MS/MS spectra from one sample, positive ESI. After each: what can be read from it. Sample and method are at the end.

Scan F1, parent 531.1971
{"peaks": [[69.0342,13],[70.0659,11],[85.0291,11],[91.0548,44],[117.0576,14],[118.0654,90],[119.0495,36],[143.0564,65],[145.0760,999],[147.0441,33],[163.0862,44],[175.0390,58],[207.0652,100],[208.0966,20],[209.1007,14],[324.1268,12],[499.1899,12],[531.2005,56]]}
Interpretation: Fragments with one fitting formula: 145.0760 C9H9N2+, 118.0654 C8H8N+. Collision energy 27.5.

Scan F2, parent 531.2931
{"peaks": [[55.0550,12,"C4H7+"],[56.9658,5],[67.0550,31,"C5H7+"],[69.0707,9],[79.0548,17,"C6H7+"],[81.0704,17,"C6H9+"],[91.0547,15,"C7H7+"],[93.0704,17,"C7H9+"],[95.0494,9],[95.0861,16,"C7H11+"],[97.1015,8],[105.0703,11,"C8H9+"],[107.0861,10,"C8H11+"],[109.0652,7],[109.1014,10,"C8H13+"],[117.0698,6],[119.0859,7],[121.1018,8],[131.0856,8],[133.1017,7],[145.1014,5],[159.1167,6],[187.0367,24,"C9H8NaO3+"],[210.0685,5],[227.1272,5],[293.1967,8],[311.2081,6],[329.2181,13],[367.2456,235,"C19H36NaO5+"],[513.3564,11],[531.2929,999,"C28H44NaO8+ (precursor)"]]}
Interpretation: C28H44NaO8+; most likely C28H44O8 as [M+Na]+. No structure assigned. Collision energy 27.5.

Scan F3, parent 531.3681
{"peaks": [[55.0551,291,"C4H7+"],[67.0550,999,"C5H7+"],[69.0707,274,"C5H9+"],[79.0549,634,"C6H7+"],[81.0342,93,"C5H5O+"],[81.0706,848,"C6H9+"],[83.0498,109,"C5H7O+"],[83.0862,98,"C6H11+"],[91.0548,633,"C7H7+"],[93.0704,702,"C7H9+"],[95.0497,160,"C6H7O+"],[95.0861,458,"C7H11+"],[105.0703,642,"C8H9+"],[107.0859,616,"C8H11+"],[109.1016,626,"C8H13+"],[117.0701,157,"C9H9+"],[119.0859,257,"C9H11+"],[121.1015,281,"C9H13+"],[123.1168,119,"C9H15+"],[131.0856,263,"C10H11+"],[133.1013,825,"C10H13+"],[135.1170,191,"C10H15+"],[143.0858,125,"C11H11+"],[145.1012,177,"C11H13+"],[147.1172,124,"C11H15+"],[151.1118,378,"C10H15O+"],[159.1168,171,"C12H15+"],[161.1320,108,"C12H17+"],[169.1229,98,"C10H17O2+"],[173.1322,127,"C13H17+"],[253.1436,818,"C14H21O4+"],[261.2208,166,"C18H29O+"],[439.3220,119,"C29H43O3+ (loss of C3H8O3)"],[457.3298,106],[513.3572,396,"C32H49O5+ (loss of H2O)"],[531.3707,721,"C32H51O6+ (precursor)"]]}
Interpretation: C32H51O6+; most likely C32H50O6 as [M+H]+. No structure assigned. Collision energy 27.5.

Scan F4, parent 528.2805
{"peaks": [[61.0288,9],[69.0343,19,"C4H5O+"],[69.0703,8],[70.0658,22,"C4H8N+"],[73.0288,10],[81.0340,14],[81.0701,9],[85.0292,19,"C4H5O2+"],[86.0968,10],[91.0549,22,"C7H7+"],[92.0501,27,"C6H6N+"],[97.0285,12],[106.0652,10],[109.0285,9],[110.0715,29],[117.0573,12],[118.0654,98,"C8H8N+"],[119.0492,8],[119.0727,10],[120.0806,13],[127.0392,13],[130.0650,11],[143.0564,43],[147.0434,9],[162.0915,123,"C10H12NO+"],[163.0994,29],[177.0543,9],[202.1591,25,"C14H20N+"],[207.0655,11],[208.0962,15],[230.1539,229,"C15H20NO+"],[248.1646,12],[292.1907,376,"C17H26NO3+"],[304.1906,12],[366.2304,72],[528.2806,999,"C26H42NO10+ (precursor)"]]}
Interpretation: Ion formula probably C26H42NO10+. Collision energy 27.5.

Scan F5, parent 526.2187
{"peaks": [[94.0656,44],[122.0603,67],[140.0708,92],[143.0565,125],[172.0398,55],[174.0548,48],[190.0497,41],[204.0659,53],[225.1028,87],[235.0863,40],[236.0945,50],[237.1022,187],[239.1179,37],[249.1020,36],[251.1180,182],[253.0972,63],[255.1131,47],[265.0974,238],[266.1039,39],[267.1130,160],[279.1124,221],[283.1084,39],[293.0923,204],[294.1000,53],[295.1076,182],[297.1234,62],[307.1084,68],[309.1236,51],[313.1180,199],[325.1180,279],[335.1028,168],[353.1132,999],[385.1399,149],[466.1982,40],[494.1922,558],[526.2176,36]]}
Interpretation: Neutral losses: CH4O to 494.1922. Fragments with one fitting formula: 140.0708 C7H10NO2+, 122.0603 C7H8NO+. Formula candidates: C27H32N3O8+ (96% of fragment height). Collision energy 27.5.

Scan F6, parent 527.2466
{"peaks": [[67.0549,5],[69.0342,6],[71.0496,5],[79.0549,5],[81.0341,9],[81.0705,13,"C6H9+"],[85.0288,5],[86.0973,5],[91.0546,10,"C7H7+"],[93.0699,7],[97.0656,5],[105.0702,8],[107.0861,5],[119.0857,5],[121.1013,6],[127.0395,5],[133.1009,7],[144.9712,5],[153.0554,5],[167.0710,7],[177.0541,6],[185.0422,5],[227.0535,8],[251.1478,5],[261.1827,7],[279.1932,35,"C15H28NaO3+"],[309.2982,5],[423.2366,29,"C21H36NaO7+"],[441.2455,75,"C21H38NaO8+ (loss of C3H2O3)"],[441.3023,7],[465.2461,52,"C23H38NaO8+ (loss of CH2O3)"],[483.2567,192,"C23H40NaO9+ (loss of CO2)"],[484.2617,7],[509.2361,238,"C24H38NaO10+ (loss of H2O)"],[510.2444,5],[527.2465,999,"C24H40NaO11+ (precursor)"]]}
Interpretation: C24H40NaO11+; most likely C24H40O11 as [M+Na]+. No structure assigned. Collision energy 27.5.

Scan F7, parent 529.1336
{"peaks": [[119.0494,154,"C8H7O+"],[121.0287,509,"C7H5O2+"],[143.0565,733],[195.0290,138,"C9H7O5+"],[203.0339,225,"C11H7O4+"],[295.0601,999,"C17H11O5+"],[307.0601,545,"C18H11O5+"],[309.0749,208],[321.0757,624,"C19H13O5+"],[325.0703,423,"C18H13O6+"],[333.0754,363,"C20H13O5+"],[335.0912,267,"C20H15O5+"],[337.0705,213,"C19H13O6+"],[345.0758,232,"C21H13O5+"],[347.0912,154,"C21H15O5+"],[349.0705,711,"C20H13O6+"],[361.0700,399,"C21H13O6+"],[363.0862,213,"C21H15O6+"],[373.0699,174],[375.0868,162,"C22H15O6+"],[379.0811,546,"C21H15O7+"],[391.0809,608,"C22H15O7+"],[397.0917,356,"C21H17O8+"],[403.0810,189,"C23H15O7+"],[409.0918,476,"C22H17O8+"],[421.0917,131,"C23H17O8+"],[427.1034,369,"C22H19O9+"],[433.0918,216,"C24H17O8+ (loss of C2H8O4)"],[445.0916,226,"C25H17O8+ (loss of CH8O4)"],[451.1022,140,"C24H19O9+ (loss of C2H6O3)"],[457.0918,130,"C26H17O8+ (loss of H8O4)"],[475.1024,220,"C26H19O9+ (loss of 3 H2O)"],[481.1131,278,"C25H21O10+ (loss of CH4O2)"],[493.1129,429,"C26H21O10+ (loss of 2 H2O)"],[511.1237,842,"C26H23O11+ (loss of H2O)"],[529.1339,414,"C26H25O12+ (precursor)"]]}
Interpretation: C26H25O12+; most likely C26H24O12 as [M+H]+. No structure assigned. Collision energy 27.5.
Chance of each structure for C26H28O14 [M+H-2H2O]+: 0.10 Schaftoside, O=c1cc(-c2ccc(O)cc2)oc2c(C3OCC(O)C(O)C3O)c(O)c(C3OC(CO)C(O)C(O)C3O)c(O)c12; 0.07 Isoschaftoside, O=c1cc(-c2ccc(O)cc2)oc2c(C3OC(CO)C(O)C(O)C3O)c(O)c(C3OCC(O)C(O)C3O)c(O)c12; 0.83 something else

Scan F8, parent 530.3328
{"peaks": [[55.0551,354,"C4H7+"],[57.0343,200,"C3H5O+"],[67.0550,999,"C5H7+"],[69.0707,219,"C5H9+"],[71.0499,99,"C4H7O+"],[79.0549,475,"C6H7+"],[81.0342,150,"C5H5O+"],[81.0706,859,"C6H9+"],[83.0497,88,"C5H7O+"],[83.0861,258,"C6H11+"],[85.0290,100,"C4H5O2+"],[91.0548,333,"C7H7+"],[93.0704,537,"C7H9+"],[95.0494,119,"C6H7O+"],[95.0860,261,"C7H11+"],[97.0652,106,"C6H9O+"],[97.1019,98,"C7H13+"],[105.0702,190,"C8H9+"],[107.0859,341,"C8H11+"],[109.1015,350,"C8H13+"],[117.0701,131,"C9H9+"],[119.0860,110,"C9H11+"],[121.1015,114,"C9H13+"],[125.0962,151,"C8H13O+"],[131.0856,126,"C10H11+"],[133.1011,191,"C10H13+"],[135.1168,147,"C10H15+"],[149.1326,165,"C11H17+"],[159.1166,115,"C12H15+"],[173.1175,147,"C9H17O3+"],[195.1379,189,"C12H19O2+"],[229.1434,448,"C12H21O4+"],[269.1748,539,"C15H25O4+"],[423.2737,138,"C24H39O6+"],[437.2907,218,"C25H41O6+ (loss of C2H7NO3)"],[463.3064,174]]}
Interpretation: C27H48NO9+; most likely C27H44O9 as [M+NH4]+. No structure assigned. Collision energy 27.5.

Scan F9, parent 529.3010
{"peaks": [[55.0551,252,"C4H7+"],[57.0343,111,"C3H5O+"],[67.0551,986,"C5H7+"],[69.0707,184,"C5H9+"],[79.0549,570,"C6H7+"],[81.0706,999,"C6H9+"],[83.0861,176,"C6H11+"],[85.0291,176,"C4H5O2+"],[91.0549,395,"C7H7+"],[93.0704,786,"C7H9+"],[95.0133,95,"C5H3O2+"],[95.0498,175,"C6H7O+"],[95.0861,781,"C7H11+"],[105.0703,317,"C8H9+"],[107.0859,513,"C8H11+"],[109.1016,376,"C8H13+"],[117.0701,155,"C9H9+"],[119.0859,205,"C9H11+"],[121.1014,397,"C9H13+"],[123.1171,225,"C9H15+"],[131.0855,248,"C10H11+"],[133.1010,189,"C10H13+"],[135.1170,289,"C10H15+"],[141.0184,111,"C6H5O4+"],[143.0857,106,"C11H11+"],[145.1012,244,"C11H13+"],[147.1169,157,"C11H15+"],[149.1331,180,"C11H17+"],[159.1170,195,"C12H15+"],[161.1326,118,"C12H17+"],[173.1328,149,"C13H17+"],[187.1482,99,"C14H19+"],[243.2113,225,"C18H27+"],[261.2214,900,"C18H29O+"],[335.2591,199,"C21H35O3+"],[353.2692,725,"C21H37O4+"]]}
Interpretation: C27H45O10+; most likely C27H44O10 as [M+H]+. No structure assigned. Likely class: Fatty Acyls. Collision energy 27.5.
Chance of each structure for C27H44O10 [M+H]+: 0.13 CCC=CCC=CCC=CCCCCCCCC(=O)OCC(O)COC1OC(C(=O)O)C(O)C(O)C1O (in silico); 0.87 something else

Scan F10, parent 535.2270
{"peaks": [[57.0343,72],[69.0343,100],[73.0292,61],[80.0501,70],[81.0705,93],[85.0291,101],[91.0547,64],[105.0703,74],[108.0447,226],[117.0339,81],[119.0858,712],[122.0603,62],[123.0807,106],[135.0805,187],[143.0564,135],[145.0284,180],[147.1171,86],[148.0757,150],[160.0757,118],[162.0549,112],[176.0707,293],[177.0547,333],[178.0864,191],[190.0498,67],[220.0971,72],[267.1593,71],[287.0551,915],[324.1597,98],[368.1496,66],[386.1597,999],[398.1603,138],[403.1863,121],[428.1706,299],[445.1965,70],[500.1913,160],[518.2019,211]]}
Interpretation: Neutral losses: NH3 to 518.2019, H2O + NH3 to 500.1913, C5H8O4 to 403.1863. Fragments with one fitting formula: 147.1171 C11H15+, 135.0805 C9H11O+, 123.0807 C8H11O+, 122.0603 C7H8NO+, 119.0858 C9H11+, 108.0447 C6H6NO+, 105.0703 C8H9+, 91.0547 C7H7+. Formula candidates: C26H35N2O10+ (93% of fragment height). Collision energy 27.5.

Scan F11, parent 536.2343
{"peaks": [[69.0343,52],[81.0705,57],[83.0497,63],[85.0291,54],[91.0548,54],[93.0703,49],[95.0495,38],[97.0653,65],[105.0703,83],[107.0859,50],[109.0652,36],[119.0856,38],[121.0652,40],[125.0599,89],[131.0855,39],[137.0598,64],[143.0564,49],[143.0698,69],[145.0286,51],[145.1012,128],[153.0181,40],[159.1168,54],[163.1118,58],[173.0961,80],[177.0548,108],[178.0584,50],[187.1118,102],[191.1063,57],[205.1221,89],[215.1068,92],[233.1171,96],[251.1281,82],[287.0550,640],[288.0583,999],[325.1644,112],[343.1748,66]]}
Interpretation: Fragments with one fitting formula: 163.1118 C11H15O+, 159.1168 C12H15+, 145.1012 C11H13+, 137.0598 C8H9O2+, 125.0599 C7H9O2+, 105.0703 C8H9+, 97.0653 C6H9O+, 91.0548 C7H7+, 83.0497 C5H7O+. Collision energy 27.5.

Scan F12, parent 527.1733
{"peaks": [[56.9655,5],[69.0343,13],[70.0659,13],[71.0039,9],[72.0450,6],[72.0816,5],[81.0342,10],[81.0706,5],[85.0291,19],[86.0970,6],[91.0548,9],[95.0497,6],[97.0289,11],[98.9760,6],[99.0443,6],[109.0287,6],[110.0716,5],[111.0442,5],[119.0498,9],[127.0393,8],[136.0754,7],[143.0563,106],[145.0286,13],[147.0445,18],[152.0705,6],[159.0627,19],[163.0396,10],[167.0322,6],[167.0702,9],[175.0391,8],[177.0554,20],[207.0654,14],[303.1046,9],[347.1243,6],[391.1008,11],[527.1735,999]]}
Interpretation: Fragments with one fitting formula: 152.0705 C8H10NO2+, 136.0754 C8H10NO+, 127.0393 C6H7O3+, 109.0287 C6H5O2+, 99.0443 C5H7O2+, 97.0289 C5H5O2+, 95.0497 C6H7O+, 91.0548 C7H7+, 86.0970 C5H12N+. Collision energy 27.5.

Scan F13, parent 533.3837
{"peaks": [[55.0551,301,"C4H7+"],[57.0342,155,"C3H5O+"],[57.0706,192,"C4H9+"],[67.0550,879,"C5H7+"],[69.0708,333,"C5H9+"],[79.0550,543,"C6H7+"],[81.0340,166,"C5H5O+"],[81.0706,999,"C6H9+"],[83.0861,260,"C6H11+"],[91.0547,438,"C7H7+"],[93.0704,695,"C7H9+"],[95.0496,136,"C6H7O+"],[95.0861,662,"C7H11+"],[97.1016,145,"C7H13+"],[105.0703,485,"C8H9+"],[107.0860,434,"C8H11+"],[109.1016,379,"C8H13+"],[117.0701,141,"C9H9+"],[119.0857,416,"C9H11+"],[121.1015,306,"C9H13+"],[131.0862,275,"C10H11+"],[133.1009,309,"C10H13+"],[135.1167,384,"C10H15+"],[145.1014,235,"C11H13+"],[147.1167,143,"C11H15+"],[157.1012,138,"C12H13+"],[159.1170,152,"C12H15+"],[161.1324,126,"C12H17+"],[173.1327,139,"C13H17+"],[255.1594,137,"C14H23O4+"],[261.2211,132,"C18H29O+"],[335.2589,112,"C21H35O3+"],[423.3253,223,"C29H43O2+"],[441.3348,119],[459.3456,123],[515.3726,786,"C32H51O5+ (loss of H2O)"]]}
Interpretation: C32H53O6+; most likely C32H52O6 as [M+H]+. No structure assigned. Collision energy 27.5.

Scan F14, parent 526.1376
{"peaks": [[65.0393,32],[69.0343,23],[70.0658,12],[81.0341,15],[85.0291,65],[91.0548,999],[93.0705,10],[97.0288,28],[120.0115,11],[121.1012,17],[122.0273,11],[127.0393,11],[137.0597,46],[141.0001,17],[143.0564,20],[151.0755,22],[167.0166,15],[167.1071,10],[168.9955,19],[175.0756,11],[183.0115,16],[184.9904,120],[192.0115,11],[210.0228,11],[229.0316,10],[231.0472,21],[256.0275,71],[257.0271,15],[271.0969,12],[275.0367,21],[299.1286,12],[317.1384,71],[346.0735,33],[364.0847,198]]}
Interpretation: Neutral losses: C6H10O5 to 364.0847. Fragments with one fitting formula: 91.0548 C7H7+. Formula candidates: C23H28NO11S+ (81% of fragment height). Collision energy 27.5.

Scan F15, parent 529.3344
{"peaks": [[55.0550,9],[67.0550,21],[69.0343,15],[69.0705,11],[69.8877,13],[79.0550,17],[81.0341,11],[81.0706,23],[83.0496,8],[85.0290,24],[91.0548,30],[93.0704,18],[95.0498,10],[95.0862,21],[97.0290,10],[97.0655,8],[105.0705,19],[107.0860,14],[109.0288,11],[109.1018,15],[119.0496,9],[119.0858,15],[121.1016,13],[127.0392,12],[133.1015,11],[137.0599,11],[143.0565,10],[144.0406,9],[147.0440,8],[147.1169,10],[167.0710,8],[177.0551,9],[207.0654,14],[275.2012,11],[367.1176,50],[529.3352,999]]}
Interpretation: Fragments with one fitting formula: 147.1169 C11H15+, 137.0599 C8H9O2+, 133.1015 C10H13+, 127.0392 C6H7O3+, 121.1016 C9H13+, 119.0858 C9H11+, 109.1018 C8H13+, 109.0288 C6H5O2+, 107.0860 C8H11+, 105.0705 C8H9+, 97.0290 C5H5O2+, 93.0704 C7H9+, 91.0548 C7H7+, 85.0290 C4H5O2+, 83.0496 C5H7O+, 81.0341 C5H5O+. Collision energy 27.5.

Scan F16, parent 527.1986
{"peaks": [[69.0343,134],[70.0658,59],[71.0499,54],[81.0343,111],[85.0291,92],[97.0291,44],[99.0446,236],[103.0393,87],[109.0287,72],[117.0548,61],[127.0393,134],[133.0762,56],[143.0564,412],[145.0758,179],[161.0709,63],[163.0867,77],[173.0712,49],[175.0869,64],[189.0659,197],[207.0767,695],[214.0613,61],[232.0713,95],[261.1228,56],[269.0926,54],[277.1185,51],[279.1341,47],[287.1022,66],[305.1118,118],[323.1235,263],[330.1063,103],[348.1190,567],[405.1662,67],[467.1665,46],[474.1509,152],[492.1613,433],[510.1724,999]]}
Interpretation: Neutral losses: NH3 to 510.1724, H2O + NH3 to 492.1613. Formula candidates: C22H31N4O11+ (89% of fragment height); C23H35N4O6S2+ (89% of fragment height). Under C22H31N4O11+: main product ions: 510.1724 C22H28N3O11+, 492.1613 C22H26N3O10+, 474.1509 C22H24N3O9+, 467.1665 C21H27N2O10+, 405.1662 C20H25N2O7+, 348.1190 C16H18N3O6+, 323.1235 C15H19N2O6+, 287.1022 C15H15N2O4+, 279.1341 C14H19N2O4+, 277.1185 C14H17N2O4+, 269.0926 C15H13N2O3+, 261.1228 C14H17N2O3+, 232.0713 C11H10N3O3+, 214.0613 C11H8N3O2+, 207.0767 C10H11N2O3+, 189.0659 C10H9N2O2+, 175.0869 C10H11N2O+, 173.0712 C10H9N2O+, 163.0867 C9H11N2O+, 161.0709 C9H9N2O+, 145.0758 C9H9N2+, 143.0564 C4H7N4O2+, 133.0762 C8H9N2+, 127.0393 C6H7O3+, 117.0548 C5H9O3+, 109.0287 C6H5O2+, 103.0393 C4H7O3+, 99.0446 C5H7O2+, 97.0291 C5H5O2+, 85.0291 C4H5O2+, 81.0343 C5H5O+, 71.0499 C4H7O+, 70.0658 C4H8N+, 69.0343 C4H5O+. Collision energy 27.5.

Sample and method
Species named by the depositors: Wisteria sinensis
Mass spectrometer: Q Exactive
Data set: Reference metabolome of Wisteria sinensis, several tissues, redundant spectra removed
